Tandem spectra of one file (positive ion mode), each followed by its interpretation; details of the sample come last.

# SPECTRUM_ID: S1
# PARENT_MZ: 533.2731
70.064|316 [C4H8N+]
127.085|590 [C6H11N2O+]
155.080|853 [C7H11N2O2+]
166.085|325 [C9H12NO2+]
212.103|504 [C9H14N3O3+]
269.122|375 [C11H17N4O4+]
377.182|999 [C23H25N2O3+]
378.187|285
434.202|496 [C20H28N5O6+]
533.268|251 [precursor]
Interpretation: Likely formula C25H36N6O7 ([M+H]+, ion C25H37N6O7+). Class: Polypeptides. This scan alone may not settle the call. Retention 192 s.
Possible structures for C25H36N6O7 [M+H]+ (probability): CC(N)C(=O)NC(Cc1c[nH]c2ccccc12)C(=O)NC(CO)C(=O)NC(C(=O)NC(C)C(=O)O)C(C)C (in silico) 16%; none of these 84%

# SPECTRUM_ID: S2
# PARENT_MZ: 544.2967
86.096|104 [C5H12N+]
141.102|126 [C7H13N2O+]
169.096|118 [C8H13N2O2+]
185.092|109 [C8H13N2O3+]
201.123|611 [C9H17N2O3+]
229.119|215 [C13H15N3O+•]
229.155|999
230.157|171
286.176|237
316.187|219
Interpretation: Likely formula C24H41N5O9 ([M+H]+, ion C24H42N5O9+). Class: Polypeptides. Retention 207 s.

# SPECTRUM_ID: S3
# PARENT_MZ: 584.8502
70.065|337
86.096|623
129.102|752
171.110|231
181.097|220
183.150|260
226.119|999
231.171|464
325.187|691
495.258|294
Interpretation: Small ions: 129.102 C6H13N2O+, 86.096 C5H12N+, 70.065 C4H8N+. No confident formula. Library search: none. Retention 208 s.

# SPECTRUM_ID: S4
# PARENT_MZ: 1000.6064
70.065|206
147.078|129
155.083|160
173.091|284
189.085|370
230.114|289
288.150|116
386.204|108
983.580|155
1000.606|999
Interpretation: Small ions: 173.091 C7H13N2O3+, 70.065 C4H8N+. No confident formula. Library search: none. Retention 228 s.

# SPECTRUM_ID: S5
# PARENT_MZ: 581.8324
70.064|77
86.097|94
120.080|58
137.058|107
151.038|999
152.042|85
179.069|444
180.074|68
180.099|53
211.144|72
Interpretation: Small ions: 120.080 C8H10N+, 70.064 C4H8N+. No confident formula. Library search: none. Retention 232 s.

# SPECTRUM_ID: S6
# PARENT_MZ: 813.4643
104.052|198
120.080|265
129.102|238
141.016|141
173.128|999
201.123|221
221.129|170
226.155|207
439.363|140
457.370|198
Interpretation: Small ions: 129.102 C6H13N2O+, 120.080 C8H10N+. No confident formula. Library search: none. Retention 253 s.

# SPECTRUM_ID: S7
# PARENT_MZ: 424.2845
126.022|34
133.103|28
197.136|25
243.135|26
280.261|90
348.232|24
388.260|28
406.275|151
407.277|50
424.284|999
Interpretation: No confident formula. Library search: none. Retention 274 s.

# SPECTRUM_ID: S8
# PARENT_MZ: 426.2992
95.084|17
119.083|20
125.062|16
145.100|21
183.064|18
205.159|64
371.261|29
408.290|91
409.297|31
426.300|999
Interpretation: Ion formula probably C27H40NO3+. Retention 294 s.

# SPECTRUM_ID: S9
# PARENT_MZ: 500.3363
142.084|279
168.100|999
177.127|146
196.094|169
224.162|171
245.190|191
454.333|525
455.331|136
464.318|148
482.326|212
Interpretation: No confident formula. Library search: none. Retention 379 s.

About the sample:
Organism or sample type: Acinonyx jubatus
MS platform: maXis
Study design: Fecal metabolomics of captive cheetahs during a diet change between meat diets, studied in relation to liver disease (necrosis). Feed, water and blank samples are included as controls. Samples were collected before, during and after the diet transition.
Run details: method: C18 positive ESI maXis; time: DAY 17; health: healthy; material: feces
Data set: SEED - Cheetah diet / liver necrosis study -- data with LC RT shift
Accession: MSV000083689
